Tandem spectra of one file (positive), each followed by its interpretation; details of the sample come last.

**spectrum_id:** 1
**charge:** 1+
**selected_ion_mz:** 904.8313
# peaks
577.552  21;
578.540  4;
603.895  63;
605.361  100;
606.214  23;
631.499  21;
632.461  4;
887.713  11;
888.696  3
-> Tentative composition C57H110NO6+. Much of the strong signal is not assigned to this ion. Elutes at 28.3 min.

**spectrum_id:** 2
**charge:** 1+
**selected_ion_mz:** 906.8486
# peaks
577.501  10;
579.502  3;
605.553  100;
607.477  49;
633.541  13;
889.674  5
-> Tentative composition C57H112NO6+. This scan alone may not settle the call. Estimated probability 0.74. Elutes at 28.9 min.
Annotated peaks: 605.553 C39H73O4+

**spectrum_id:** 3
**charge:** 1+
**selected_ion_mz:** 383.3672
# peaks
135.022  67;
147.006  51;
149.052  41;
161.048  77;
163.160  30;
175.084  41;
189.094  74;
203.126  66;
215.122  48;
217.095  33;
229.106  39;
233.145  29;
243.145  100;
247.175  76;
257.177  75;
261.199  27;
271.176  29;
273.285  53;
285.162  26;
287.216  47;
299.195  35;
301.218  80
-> Ion formula C28H47+; adduct and structure open. This scan alone may not settle the call. Much of the strong signal is not assigned to this ion. Elutes at 28.9 min.

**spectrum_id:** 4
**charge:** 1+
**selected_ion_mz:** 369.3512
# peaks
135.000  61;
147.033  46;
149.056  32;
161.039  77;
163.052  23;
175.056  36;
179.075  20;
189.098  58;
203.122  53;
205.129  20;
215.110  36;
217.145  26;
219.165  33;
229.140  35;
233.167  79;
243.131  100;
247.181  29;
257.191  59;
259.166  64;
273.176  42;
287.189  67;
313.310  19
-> Ion formula C27H45+; adduct and structure open. This scan alone may not settle the call. Much of the strong signal is not assigned to this ion. Elutes at 29.4 min.

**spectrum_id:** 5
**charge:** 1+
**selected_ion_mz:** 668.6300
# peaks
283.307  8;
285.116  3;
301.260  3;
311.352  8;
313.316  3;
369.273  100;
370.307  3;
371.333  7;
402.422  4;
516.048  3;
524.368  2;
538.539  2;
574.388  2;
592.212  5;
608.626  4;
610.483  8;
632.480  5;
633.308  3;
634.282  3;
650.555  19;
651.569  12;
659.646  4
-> Tentative composition C45H82NO2+. This scan alone may not settle the call. Much of the strong signal is not assigned to this ion. Elutes at 28.7 min.

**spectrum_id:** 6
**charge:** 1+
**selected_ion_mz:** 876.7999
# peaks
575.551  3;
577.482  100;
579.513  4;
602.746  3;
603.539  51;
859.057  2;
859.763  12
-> Ion C55H106NO6+, likely [M+NH4]+ of C55H102O6; structure open. This scan alone may not settle the call. Estimated probability 0.78. Elutes at 29.1 min.
Annotated peaks: 577.482 C36H65O5+

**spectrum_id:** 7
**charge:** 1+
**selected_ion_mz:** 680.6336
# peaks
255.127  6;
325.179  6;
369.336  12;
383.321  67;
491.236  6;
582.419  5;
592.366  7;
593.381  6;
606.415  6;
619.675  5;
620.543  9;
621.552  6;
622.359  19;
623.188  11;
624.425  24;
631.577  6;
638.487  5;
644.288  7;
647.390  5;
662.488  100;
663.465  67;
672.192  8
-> Tentative composition C46H82NO2+. This scan alone may not settle the call. Much of the strong signal is not assigned to this ion. Elutes at 28.5 min.

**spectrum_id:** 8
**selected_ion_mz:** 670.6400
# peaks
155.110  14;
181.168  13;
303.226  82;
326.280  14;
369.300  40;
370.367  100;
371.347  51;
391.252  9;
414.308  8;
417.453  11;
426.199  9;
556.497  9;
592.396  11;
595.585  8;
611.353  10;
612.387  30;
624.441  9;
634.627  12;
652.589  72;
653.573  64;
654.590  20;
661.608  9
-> Tentative composition C45H82NO2+. The selected precursor is its M+2 isotope peak. Elutes at 28.8 min.

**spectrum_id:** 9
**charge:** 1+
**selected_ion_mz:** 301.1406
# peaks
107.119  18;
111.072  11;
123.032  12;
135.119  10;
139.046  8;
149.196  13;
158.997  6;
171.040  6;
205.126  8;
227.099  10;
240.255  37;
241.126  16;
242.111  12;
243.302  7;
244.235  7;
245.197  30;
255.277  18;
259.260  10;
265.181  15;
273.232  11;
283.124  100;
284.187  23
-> Tentative composition C16H22NaO4+. This scan alone may not settle the call. Much of the strong signal is not assigned to this ion. Elutes at 29.0 min.

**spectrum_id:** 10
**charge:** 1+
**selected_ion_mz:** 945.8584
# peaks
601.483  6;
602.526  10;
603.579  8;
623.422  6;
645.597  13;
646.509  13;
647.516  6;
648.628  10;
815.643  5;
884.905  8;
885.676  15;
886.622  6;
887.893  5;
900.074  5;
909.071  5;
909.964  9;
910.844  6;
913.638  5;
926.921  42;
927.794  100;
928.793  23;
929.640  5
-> Tentative composition C59H113N2O6+. This ion alone may not settle the call. Much of the strong signal is not assigned to this ion. Elutes at 28.4 min.

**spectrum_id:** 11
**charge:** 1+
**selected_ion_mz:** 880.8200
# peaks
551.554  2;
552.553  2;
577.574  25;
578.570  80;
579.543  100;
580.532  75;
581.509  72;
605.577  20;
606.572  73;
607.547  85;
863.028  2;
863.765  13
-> Tentative composition C55H108NO6+. The selected precursor is its M+2 isotope peak. Elutes at 28.4 min.

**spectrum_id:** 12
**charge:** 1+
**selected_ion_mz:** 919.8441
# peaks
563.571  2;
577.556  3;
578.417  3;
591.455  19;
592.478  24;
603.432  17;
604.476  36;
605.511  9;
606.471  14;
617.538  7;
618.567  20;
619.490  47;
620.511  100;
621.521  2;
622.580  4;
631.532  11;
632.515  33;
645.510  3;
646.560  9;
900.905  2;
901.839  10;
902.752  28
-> Tentative composition C57H111N2O6+. This ion alone may not settle the call. Much of the strong signal is not assigned to this ion. Elutes at 28.5 min.

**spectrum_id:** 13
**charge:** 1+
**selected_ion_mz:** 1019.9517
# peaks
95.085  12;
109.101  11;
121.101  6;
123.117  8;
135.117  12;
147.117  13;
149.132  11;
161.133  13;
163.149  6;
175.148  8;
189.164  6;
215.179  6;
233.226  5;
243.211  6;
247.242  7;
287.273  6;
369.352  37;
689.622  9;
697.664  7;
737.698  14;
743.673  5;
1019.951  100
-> Ion C72H123O2+, likely [M+H]+ of C72H122O2; structure open. This scan alone may not settle the call. Estimated probability 0.71. Elutes at 28.8 min.
Possible structures for C72H122O2 [M+H]+ (probability): CC(C)CCCC(C)C1CCC2C3CC=C4CC(CCCCCCCCC=CCCCCCCCC(=O)OC5CCC6(C)C(=CCC7C6CCC6(C)C(C(C)CCCC(C)C)CCC76)C5)CCC4(C)C3CCC12C, p=0.25; none of these, p=0.75
Annotated peaks: 1019.951 C72H123O2+ precursor; 743.673 C52H87O2+; 737.698 C54H89+; 697.664 C51H85+; 689.622 C48H81O2+; 369.352 C27H45+; 287.273 C21H35+; 247.242 C18H31+; 243.211 C18H27+; 233.226 C17H29+; 215.179 C16H23+; 189.164 C14H21+; 175.148 C13H19+; 163.149 C12H19+; 161.133 C12H17+; 149.132 C11H17+; 147.117 C11H15+; 135.117 C10H15+; 123.117 C9H15+; 121.101 C9H13+; 109.101 C8H13+; 95.085 C7H11+

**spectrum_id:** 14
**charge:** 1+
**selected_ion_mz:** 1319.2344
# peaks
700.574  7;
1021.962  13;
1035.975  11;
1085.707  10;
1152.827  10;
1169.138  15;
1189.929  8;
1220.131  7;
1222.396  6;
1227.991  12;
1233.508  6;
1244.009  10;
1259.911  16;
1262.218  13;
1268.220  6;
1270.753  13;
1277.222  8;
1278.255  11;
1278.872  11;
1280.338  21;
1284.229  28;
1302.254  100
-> Tentative composition C90H160NO4+. This ion alone may not settle the call. Much of the strong signal is not assigned to this ion. Elutes at 28.7 min.

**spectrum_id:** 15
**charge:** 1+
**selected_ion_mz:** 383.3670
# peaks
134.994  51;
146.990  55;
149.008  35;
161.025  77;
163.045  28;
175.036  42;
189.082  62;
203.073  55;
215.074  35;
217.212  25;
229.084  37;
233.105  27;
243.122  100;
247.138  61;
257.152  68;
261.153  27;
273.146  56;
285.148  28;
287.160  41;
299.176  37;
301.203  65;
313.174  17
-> Ion formula C28H47+; adduct and structure open. This scan alone may not settle the call. Much of the strong signal is not assigned to this ion. Elutes at 28.4 min.

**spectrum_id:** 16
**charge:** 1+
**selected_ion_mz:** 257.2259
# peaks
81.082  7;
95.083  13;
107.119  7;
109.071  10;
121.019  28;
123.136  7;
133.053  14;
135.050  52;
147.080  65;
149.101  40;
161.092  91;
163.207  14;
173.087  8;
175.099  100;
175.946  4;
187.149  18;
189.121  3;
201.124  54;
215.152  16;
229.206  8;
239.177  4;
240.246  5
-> Ion formula C19H29+; adduct and structure open. This scan alone may not settle the call. Much of the strong signal is not assigned to this ion. Elutes at 28.3 min.

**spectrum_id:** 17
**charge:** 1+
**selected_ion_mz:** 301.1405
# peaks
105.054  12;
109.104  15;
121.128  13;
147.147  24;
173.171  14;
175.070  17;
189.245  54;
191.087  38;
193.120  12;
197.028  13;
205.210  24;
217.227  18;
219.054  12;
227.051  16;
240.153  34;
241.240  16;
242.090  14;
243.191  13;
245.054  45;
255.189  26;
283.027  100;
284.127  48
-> Ion formula C16H22NaO4+; adduct and structure open. This scan alone may not settle the call. Much of the strong signal is not assigned to this ion. Elutes at 28.6 min.

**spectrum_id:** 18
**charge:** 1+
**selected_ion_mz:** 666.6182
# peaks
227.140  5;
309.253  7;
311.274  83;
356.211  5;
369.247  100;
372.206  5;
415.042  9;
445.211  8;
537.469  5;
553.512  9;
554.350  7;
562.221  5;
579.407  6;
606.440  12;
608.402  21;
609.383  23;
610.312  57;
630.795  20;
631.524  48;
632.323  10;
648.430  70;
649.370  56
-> Tentative composition C45H80NO2+. This scan alone may not settle the call. Much of the strong signal is not assigned to this ion. Elutes at 29.3 min.

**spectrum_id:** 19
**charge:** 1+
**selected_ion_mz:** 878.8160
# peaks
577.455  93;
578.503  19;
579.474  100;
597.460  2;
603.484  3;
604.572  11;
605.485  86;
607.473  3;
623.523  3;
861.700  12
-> Ion formula C55H108NO6+; adduct and structure open. This scan alone may not settle the call. Much of the strong signal is not assigned to this ion. Elutes at 28.6 min.

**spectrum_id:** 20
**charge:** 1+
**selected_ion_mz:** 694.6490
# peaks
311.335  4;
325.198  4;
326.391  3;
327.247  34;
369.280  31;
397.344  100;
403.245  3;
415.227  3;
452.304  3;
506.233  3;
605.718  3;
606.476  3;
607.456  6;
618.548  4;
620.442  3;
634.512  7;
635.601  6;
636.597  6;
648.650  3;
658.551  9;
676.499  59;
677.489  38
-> Tentative composition C47H84NO2+. This scan alone may not settle the call. Elutes at 28.7 min.

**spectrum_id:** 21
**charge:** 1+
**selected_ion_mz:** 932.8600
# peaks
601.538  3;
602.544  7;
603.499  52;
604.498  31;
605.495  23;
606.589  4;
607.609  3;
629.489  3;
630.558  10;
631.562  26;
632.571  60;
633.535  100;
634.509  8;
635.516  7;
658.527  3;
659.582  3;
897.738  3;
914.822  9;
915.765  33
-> Ion formula C59H114NO6+; adduct and structure open. This scan alone may not settle the call. Elutes at 28.4 min.

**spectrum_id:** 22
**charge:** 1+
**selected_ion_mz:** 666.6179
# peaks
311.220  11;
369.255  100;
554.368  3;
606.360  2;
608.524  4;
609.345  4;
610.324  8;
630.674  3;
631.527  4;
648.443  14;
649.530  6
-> Tentative composition C45H80NO2+. This scan alone may not settle the call. Much of the strong signal is not assigned to this ion. Elutes at 28.5 min.

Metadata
Organism: Homo sapiens
Acquired on: LTQ Velos ETD
Sample: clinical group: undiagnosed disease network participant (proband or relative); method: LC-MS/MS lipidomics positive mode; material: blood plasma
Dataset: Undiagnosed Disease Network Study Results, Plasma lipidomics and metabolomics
